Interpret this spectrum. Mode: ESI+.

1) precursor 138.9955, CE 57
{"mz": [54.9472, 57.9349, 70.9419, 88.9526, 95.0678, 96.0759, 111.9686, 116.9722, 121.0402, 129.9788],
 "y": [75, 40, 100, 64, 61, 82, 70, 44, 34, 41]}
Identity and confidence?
Likely inorganic or metal-containing ion. A better scan would help confirm this. Confidence 0.78. The spectrum may be mixed. RT = 3.2 min

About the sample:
Organism listed for the study: Eggerthella lenta
Instrument: Thermo Q Exactive HF hybrid Orbitrap
Sample metadata: arg group: HR; time: 56; strain: c; chromatography: HILIC; ACQUITY UPLC BEH Amide (150 x 2.1mm,1.7um); time point: TP4; sample: HR_c_TP4i_2
Title: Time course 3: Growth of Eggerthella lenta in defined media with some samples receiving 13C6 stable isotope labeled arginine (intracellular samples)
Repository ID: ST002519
